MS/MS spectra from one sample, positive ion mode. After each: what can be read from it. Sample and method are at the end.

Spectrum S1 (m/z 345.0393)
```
299.032,999 [C15H11N2OS2+ loss of CH2O2]
241.045,763
240.234,667
258.005,484 [C13H8NOS2+ loss of C3H5NO2]
345.038,393 [precursor]
300.038,280
119.087,112
242.049,79
308.297,75
79.056,67 [C6H7+]
```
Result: Ion C16H13N2O3S2+, likely [M+H]+ of C16H12N2O3S2; structure open. A better scan would help confirm this. RT 5.3 min.

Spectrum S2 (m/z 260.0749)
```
245.051,999
203.041,256
216.048,195 [C12H10NOS+ loss of C2H4O]
230.028,140 [C12H8NO2S+ loss of C2H6]
246.055,124
200.071,76 [C12H10NO2+ loss of C2H4S]
260.075,75 [precursor]
175.045,69
212.071,49 [C13H10NO2+ loss of CH4S]
217.054,44
```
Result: Ion C14H14NO2S+, likely [M+H]+ of C14H13NO2S; structure open. RT 5.9 min.

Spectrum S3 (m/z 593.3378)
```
180.103,999 [C10H14NO2+]
303.172,470
181.106,121
343.168,97
304.175,91
344.174,73 [C22H22N3O+]
468.253,68
124.076,61 [C7H10NO+]
```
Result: [M+H]+ of C33H44N4O6; best candidate, uncertain: Urobilinogen, CCC1=C(C)C(Cc2[nH]c(Cc3[nH]c(CC4NC(=O)C(C)=C4CC)c(C)c3CCC(=O)O)c(CCC(=O)O)c2C)NC1=O. A better scan would help confirm this. RT 5.4 min.
Ranked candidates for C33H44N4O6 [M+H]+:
  Urobilinogen, CCC1=C(C)C(Cc2[nH]c(Cc3[nH]c(CC4NC(=O)C(C)=C4CC)c(C)c3CCC(=O)O)c(CCC(=O)O)c2C)NC1=O (0.55)
  CCC1=C(C)C(Cc2[nH]c(Cc3[nH]c(CC4NC(=O)C(CC)=C4C)c(C)c3CCC(=O)O)c(CCC(=O)O)c2C)NC1=O (0.05)
  other (0.40)

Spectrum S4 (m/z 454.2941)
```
313.274,999 [C19H37O3+]
314.278,252
282.280,180 [C18H36NO+]
155.010,114 [C3H8O5P+]
95.086,52 [C7H11+]
185.132,51 [C14H17+]
98.985,49 [H4O4P+]
109.102,39
147.117,36
437.340,35
```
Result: Likely the lipid LPE 16:0 (C21H44NO7P, [M+H]+). RT 6.5 min.

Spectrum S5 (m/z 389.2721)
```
353.250,999 [C24H33O2+ loss of 2 H2O]
389.271,740 [precursor]
371.261,530 [C24H35O3+ loss of H2O]
159.117,472 [C12H15+]
335.239,437 [C24H31O+ loss of 3 H2O]
157.102,426 [C12H13+]
147.117,379 [C11H15+]
133.102,371 [C10H13+]
145.102,365 [C11H13+]
135.118,345 [C10H15+]
```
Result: Ion formula C24H37O4+; adduct and structure open. Likely class: Steroids and steroid derivatives. RT 5.3 min.
Ranked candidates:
  CC(CCC(=O)O)C1CCC2C3C(=O)C(O)C4CC(O)CCC4(C)C3CCC12C as [M+H-H2O]+ (0.30)
  9(11),(5beta)-Cholenic acid-3alpha-ol-12-one, CC(CCC(=O)O)C1CCC2C3CCC4CC(O)CCC4(C)C3=CC(=O)C12C as [M+H]+ (0.07)
  3beta-Hydroxy-11-oxo-5beta-chol-8-en-24-oic Acid, CC(CCC(=O)O)C1CCC2C3=C(C(=O)CC21C)C1(C)CCC(O)CC1CC3 as [M+H]+ (0.05)
  3,6-Diketocholanic acid, CC(CCC(=O)O)C1CCC2C3CC(=O)C4CC(=O)CCC4(C)C3CCC12C as [M+H]+ (0.04)
  other (0.54)

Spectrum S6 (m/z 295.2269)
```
151.111,999 [C10H15O+]
179.143,769 [C12H19O+]
95.086,720 [C7H11+]
93.070,702 [C7H9+]
135.116,651 [C10H15+]
91.054,520 [C7H7+]
107.085,508 [C8H11+]
119.085,462 [C9H11+]
81.070,454 [C6H9+]
161.132,443 [C12H17+]
```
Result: Ion C18H31O3+, likely [M+H]+ of C18H30O3; structure open. RT 6.7 min.

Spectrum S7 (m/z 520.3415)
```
184.073,999 [C5H15NO4P+]
104.107,247 [C5H14NO+]
520.341,169 [precursor]
185.077,67
125.000,67 [C2H6O4P+]
86.097,51 [C5H12N+]
502.331,48 [C26H49NO6P+ loss of H2O]
```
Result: Ion C26H51NO7P+, likely [M+H]+ of C26H50NO7P; structure open. RT 6.4 min.

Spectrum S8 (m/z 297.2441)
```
95.086,999 [C7H11+]
81.071,707 [C6H9+]
109.101,661 [C8H13+]
135.117,659 [C10H15+]
93.070,636 [C7H9+]
107.086,524 [C8H11+]
121.102,476 [C9H13+]
105.070,337 [C8H9+]
67.055,325 [C5H7+]
91.055,307 [C7H7+]
```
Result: A weak lead: FA 18:2;O, C18H32O3, [M+H]+. RT 5.7 min.

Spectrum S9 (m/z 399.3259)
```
399.325,999 [precursor]
161.132,917 [C12H17+]
135.117,910 [C10H15+]
147.117,852 [C11H15+]
133.100,799 [C10H13+]
215.179,735 [C16H23+]
95.086,704 [C7H11+]
121.100,703 [C9H13+]
175.147,583 [C13H19+]
109.101,572 [C8H13+]
```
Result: Ion C27H43O2+, likely [M+H-2H2O]+ of C27H46O4; structure open. Likely class: Steroids and steroid derivatives. RT 6.9 min.
Ranked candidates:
  3beta,7beta-Dihydroxy-5beta-cholestan-26-oic acid, CC(CCCC(C)C1CCC2C3C(O)CC4CC(O)CCC4(C)C3CCC12C)C(=O)O as [M+H-2H2O]+ (0.21)
  3-hydroxy-5-cholestenoic acid, CC(CCCC(C)C1CCC2C3CC=C4CC(O)CCC4(C)C3CCC12C)C(=O)O as [M+H-H2O]+ (0.20)
  other (0.59)

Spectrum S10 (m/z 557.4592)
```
557.458,999 [precursor]
521.436,165 [C36H57O2+ loss of 2 H2O]
539.447,124 [C36H59O3+ loss of H2O]
161.133,88 [C12H17+]
317.247,80 [C21H33O2+]
522.441,65
119.086,65 [C9H11+]
175.148,63 [C13H19+]
279.231,60 [C18H31O2+]
133.101,60 [C10H13+]
```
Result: Ion formula probably C36H61O4+. RT 6.6 min.

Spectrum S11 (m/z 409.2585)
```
409.259,999 [precursor]
271.227,82 [C16H31O3+]
135.080,70 [C9H11O+]
269.133,57
133.101,49 [C10H13+]
107.087,48 [C8H11+]
353.202,47
119.087,46 [C9H11+]
135.117,43 [C10H15+]
351.178,42 [C19H27O6+ loss of C4H10]
```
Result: Ion formula probably C23H37O6+. RT 5.6 min.

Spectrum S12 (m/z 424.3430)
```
149.096,999 [C10H13O+]
424.341,326 [precursor]
189.127,290 [C13H17O+]
85.028,247 [C4H5O2+]
150.099,110
121.101,101 [C9H13+]
175.111,87 [C12H15O+]
95.086,80 [C7H11+]
203.142,77 [C14H19O+]
109.102,68 [C8H13+]
```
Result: Likely the lipid CAR 18:2 (C25H46NO4, [M]+). A better scan would help confirm this. RT 6.6 min.

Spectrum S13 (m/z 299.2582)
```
95.086,999 [C7H11+]
81.070,574 [C6H9+]
109.101,563 [C8H13+]
121.101,552 [C9H13+]
133.100,507 [C10H13+]
93.070,447 [C7H9+]
83.086,407 [C6H11+]
135.117,384 [C10H15+]
107.085,371 [C8H11+]
119.085,354 [C9H11+]
```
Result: A weak lead: FA 18:1;O, C18H34O3, [M+H]+. RT 6.7 min.

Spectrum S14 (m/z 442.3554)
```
442.355,999 [precursor]
85.029,480 [C4H5O2+]
144.102,118 [C7H14NO2+]
149.096,94 [C10H13O+]
189.129,60 [C13H17O+]
121.101,48 [C9H13+]
263.236,39 [C18H31O+]
135.117,39 [C10H15+]
95.085,39 [C7H11+]
133.101,36 [C10H13+]
```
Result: A weak lead: CAR 18:1;O, C25H47NO5, [M+H]+. A better scan would help confirm this. RT 5.6 min.

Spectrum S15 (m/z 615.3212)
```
313.154,999
202.085,597
325.155,480
315.170,248
615.319,190
314.157,179
327.170,103
326.158,98
162.056,85 [C9H8NO2+]
180.103,65 [C10H14NO2+]
```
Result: [M+Na]+ of C33H44N4O6; best candidate, uncertain: Urobilinogen, CCC1=C(C)C(Cc2[nH]c(Cc3[nH]c(CC4NC(=O)C(C)=C4CC)c(C)c3CCC(=O)O)c(CCC(=O)O)c2C)NC1=O. A better scan would help confirm this. RT 5.4 min.
Ranked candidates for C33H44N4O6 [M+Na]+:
  Urobilinogen, CCC1=C(C)C(Cc2[nH]c(Cc3[nH]c(CC4NC(=O)C(C)=C4CC)c(C)c3CCC(=O)O)c(CCC(=O)O)c2C)NC1=O (0.57)
  CCC1=C(C)C(Cc2[nH]c(Cc3[nH]c(CC4NC(=O)C(CC)=C4C)c(C)c3CCC(=O)O)c(CCC(=O)O)c2C)NC1=O (0.06)
  other (0.37)

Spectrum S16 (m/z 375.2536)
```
151.075,999 [C9H11O2+]
191.106,344 [C12H15O2+]
163.076,223 [C10H11O2+]
123.044,163 [C7H7O2+]
149.058,147
177.090,139 [C11H13O2+]
152.078,114
205.122,109 [C13H17O2+]
123.079,87 [C8H11O+]
359.258,81
```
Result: [M+H]+ of C23H34O4; best candidate, uncertain: CC(=CCCC1(C)CCc2cc(O)c(C)c(C)c2O1)CCCC(C)C(=O)O. RT 6.8 min.
Ranked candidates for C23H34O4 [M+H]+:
  CC(=CCCC1(C)CCc2cc(O)c(C)c(C)c2O1)CCCC(C)C(=O)O (0.57)
  other (0.43)

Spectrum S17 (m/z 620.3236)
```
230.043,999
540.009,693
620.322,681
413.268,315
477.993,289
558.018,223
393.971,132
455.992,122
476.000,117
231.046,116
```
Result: Ion formula probably C34H47NNaO8+. Another ion of the same compound would help confirm this. RT 5.9 min.

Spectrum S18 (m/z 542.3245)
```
184.074,999
146.981,739 [C2H5NaO4P+]
337.274,532
483.250,464 [C23H41NaO7P+ loss of C3H9N]
542.324,165 [precursor]
484.257,123
338.278,94
86.096,91 [C5H12N+]
123.041,81 [C5H8NaO2+]
124.999,71
```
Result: Ion formula probably C26H50NNaO7P+. Likely class: Glycerophospholipids. RT 6.3 min.

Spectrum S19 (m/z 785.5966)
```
357.281,999 [C24H37O2+]
358.284,338
339.270,103 [C24H35O+]
375.291,42 [C24H39O3+]
359.287,40
215.180,32
195.138,31
```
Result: Ion formula probably C48H81O8+. A better scan would help confirm this. RT 6.0 min.
Ranked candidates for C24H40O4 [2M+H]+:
  Hyodeoxycholic acid, CC(CCC(=O)O)C1CCC2C3CC(O)C4CC(O)CCC4(C)C3CCC12C (0.27)
  ChenoDeoxyCholic acid, CC(CCC(=O)O)C1CCC2C3C(O)CC4CC(O)CCC4(C)C3CCC12C (0.08)
  other (0.65)

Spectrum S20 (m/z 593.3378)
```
180.103,999 [C10H14NO2+]
303.172,345
181.106,125
304.176,84
468.254,64
124.076,47 [C7H10NO+]
238.087,43 [C15H12NO2+]
```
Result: Ion C33H45N4O6+, likely [M+H]+ of C33H44N4O6; structure open. Likely class: Tetrapyrroles and derivatives. A better scan would help confirm this. RT 5.3 min.
Ranked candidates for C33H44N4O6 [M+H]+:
  Urobilinogen, CCC1=C(C)C(Cc2[nH]c(Cc3[nH]c(CC4NC(=O)C(C)=C4CC)c(C)c3CCC(=O)O)c(CCC(=O)O)c2C)NC1=O (0.38)
  CCC1=C(C)C(Cc2[nH]c(Cc3[nH]c(CC4NC(=O)C(CC)=C4C)c(C)c3CCC(=O)O)c(CCC(=O)O)c2C)NC1=O (0.12)
  other (0.50)

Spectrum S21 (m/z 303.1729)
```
180.103,999 [C10H14NO2+]
124.076,207 [C7H10NO+]
138.093,114 [C8H12NO+]
181.108,104
121.089,57
136.112,55 [C9H14N+]
110.098,51 [C7H12N+]
120.082,49 [C8H10N+]
162.093,43 [C10H12NO+]
107.087,32
```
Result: Ion formula probably C17H23N2O3+. A better scan would help confirm this. RT 5.4 min.

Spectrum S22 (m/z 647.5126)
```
279.232,999 [C18H31O2+]
297.243,278 [C18H33O3+]
280.236,215
261.222,206 [C18H29O+]
298.246,72
243.211,62 [C18H27+]
95.086,57 [C7H11+]
109.101,47 [C8H13+]
123.117,45 [C9H15+]
262.225,44
```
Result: Ion formula probably C36H71O9+. RT 6.2 min.

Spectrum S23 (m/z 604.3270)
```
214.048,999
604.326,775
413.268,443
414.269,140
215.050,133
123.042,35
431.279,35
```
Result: Ion formula probably C34H47NNaO7+. RT 6.2 min.
Ranked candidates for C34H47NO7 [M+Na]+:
  CC(CCC(=O)O)C1CCC2C3C(O)CC4CC(OC(=O)CC5C(=O)Nc6ccccc65)CCC4(C)C3CC(O)C12C (in silico) (0.23)
  other (0.77)

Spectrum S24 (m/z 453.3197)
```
453.319,999 [precursor]
115.036,136 [C3H8NaO3+]
123.042,65
357.278,46
137.058,45 [C6H10NaO2+]
165.090,43
361.272,43
193.083,42 [C9H14NaO3+]
109.102,37 [C8H13+]
209.078,33 [C9H14NaO4+]
```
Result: Ion formula probably C24H46NaO6+. A better scan would help confirm this. RT 6.8 min.
Ranked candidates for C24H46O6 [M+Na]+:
  Sorbitan stearate, CCCCCCCCCCCCCCCCCC(=O)OCC(O)C1OCC(O)C1O (0.20)
  other (0.80)

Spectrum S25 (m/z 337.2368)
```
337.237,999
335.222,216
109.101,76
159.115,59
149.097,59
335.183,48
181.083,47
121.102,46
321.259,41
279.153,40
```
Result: Ion formula probably C20H33O4+. A better scan would help confirm this. RT 5.7 min.

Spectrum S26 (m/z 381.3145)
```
363.303,999 [C22H39N2O2+ loss of H2O]
346.276,996 [C22H36NO2+ loss of H2O + NH3]
151.076,733 [C9H11O2+]
163.077,696 [C10H11O2+]
275.201,475
292.228,380 [C18H30NO2+ loss of C4H11NO]
135.081,270 [C9H11O+]
165.091,197 [C10H13O2+]
247.206,196 [C17H27O+]
364.307,194
```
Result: Ion formula probably C22H41N2O3+. RT 5.2 min.

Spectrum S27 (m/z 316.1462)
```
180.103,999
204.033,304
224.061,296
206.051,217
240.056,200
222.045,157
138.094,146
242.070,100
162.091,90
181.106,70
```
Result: Reads as calcium adduct ion (CaC13H26NO5+). RT 5.4 min.

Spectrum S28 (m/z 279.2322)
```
95.086,999 [C7H11+]
81.070,978 [C6H9+]
67.055,402 [C5H7+]
109.101,325 [C8H13+]
93.070,222 [C7H9+]
107.085,219 [C8H11+]
131.086,151 [C10H11+]
121.102,151 [C9H13+]
79.054,150 [C6H7+]
149.133,119 [C11H17+]
```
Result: Likely the lipid FA 18:3 (C18H30O2, [M+H]+). RT 6.6 min.

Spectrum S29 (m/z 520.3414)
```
184.073,999 [C5H15NO4P+]
104.107,250 [C5H14NO+]
520.341,145 [precursor]
185.077,68
125.000,68 [C2H6O4P+]
86.097,52 [C5H12N+]
502.330,43 [C26H49NO6P+ loss of H2O]
```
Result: Ion C26H51NO7P+, likely [M+H]+ of C26H50NO7P; structure open. Likely class: Glycerophospholipids. RT 6.4 min.

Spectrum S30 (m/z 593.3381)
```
180.103,999 [C10H14NO2+]
303.172,437
181.106,120
343.168,119
344.174,96 [C22H22N3O+]
304.176,93
468.253,87
124.076,65 [C7H10NO+]
```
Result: [M+H]+ of C33H44N4O6; best candidate, uncertain: Urobilinogen, CCC1=C(C)C(Cc2[nH]c(Cc3[nH]c(CC4NC(=O)C(C)=C4CC)c(C)c3CCC(=O)O)c(CCC(=O)O)c2C)NC1=O. Likely class: Tetrapyrroles and derivatives. A better scan would help confirm this. RT 5.4 min.
Ranked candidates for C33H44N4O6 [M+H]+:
  Urobilinogen, CCC1=C(C)C(Cc2[nH]c(Cc3[nH]c(CC4NC(=O)C(C)=C4CC)c(C)c3CCC(=O)O)c(CCC(=O)O)c2C)NC1=O (0.59)
  CCC1=C(C)C(Cc2[nH]c(Cc3[nH]c(CC4NC(=O)C(CC)=C4C)c(C)c3CCC(=O)O)c(CCC(=O)O)c2C)NC1=O (0.05)
  other (0.36)

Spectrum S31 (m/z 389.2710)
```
147.117,999 [C11H15+]
325.254,988 [C23H33O+ loss of CH2O2 + H2O]
145.102,562 [C11H13+]
199.149,313 [C15H19+]
326.257,285
213.165,276 [C16H21+]
309.258,269 [C23H33+ loss of CH4O4]
307.244,268 [C23H31+ loss of CH6O4]
133.101,225 [C10H13+]
353.249,225 [C24H33O2+ loss of 2 H2O]
```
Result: [M+H]+ of C24H36O4; best candidate, uncertain: 3,12-Diketocholanic acid, CC(CCC(=O)O)C1CCC2C3CCC4CC(=O)CCC4(C)C3CC(=O)C12C. Likely class: Steroids and steroid derivatives. RT 5.8 min.
Ranked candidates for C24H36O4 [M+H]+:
  3,12-Diketocholanic acid, CC(CCC(=O)O)C1CCC2C3CCC4CC(=O)CCC4(C)C3CC(=O)C12C (0.68)
  7,12-Dioxo-5beta-cholan-24-oic acid, CC(CCC(=O)O)C1CCC2C3C(=O)CC4CCCCC4(C)C3CC(=O)C12C (0.03)
  other (0.29)

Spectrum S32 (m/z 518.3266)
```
184.073,999 [C5H15NO4P+]
104.108,246 [C5H14NO+]
518.326,131 [precursor]
125.001,69 [C2H6O4P+]
86.097,49 [C5H12N+]
185.076,47
500.318,38
```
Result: Ion C26H49NO7P+, likely [M+H]+ of C26H48NO7P; structure open. RT 6.1 min.

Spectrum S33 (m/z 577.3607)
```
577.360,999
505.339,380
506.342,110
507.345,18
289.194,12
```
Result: Ion C27H54NaO11+, likely [M+Na]+ of C27H54O11; structure open. Another ion of the same compound would help confirm this. RT 5.4 min.

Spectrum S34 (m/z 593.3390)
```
180.103,999 [C10H14NO2+]
303.172,293
181.107,101
468.252,92
304.175,64
343.169,55
124.077,48 [C7H10NO+]
345.179,37
344.175,33
```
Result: Ion C33H45N4O6+, likely [M+H]+ of C33H44N4O6; structure open. Likely class: Tetrapyrroles and derivatives. A better scan would help confirm this. RT 5.2 min.
Ranked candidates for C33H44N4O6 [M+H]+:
  Urobilinogen, CCC1=C(C)C(Cc2[nH]c(Cc3[nH]c(CC4NC(=O)C(C)=C4CC)c(C)c3CCC(=O)O)c(CCC(=O)O)c2C)NC1=O (0.51)
  CCC1=C(C)C(Cc2[nH]c(Cc3[nH]c(CC4NC(=O)C(CC)=C4C)c(C)c3CCC(=O)O)c(CCC(=O)O)c2C)NC1=O (0.05)
  other (0.44)

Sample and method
Source: Mus musculus
Acquired on: maXis
Preparation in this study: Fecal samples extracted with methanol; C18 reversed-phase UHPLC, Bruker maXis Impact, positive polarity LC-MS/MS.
Run details: extract: methanol; method: C18 RP-UHPLC, positive mode, maXis Impact; material: feces
Project: SEED Mouse Fecal
Accession: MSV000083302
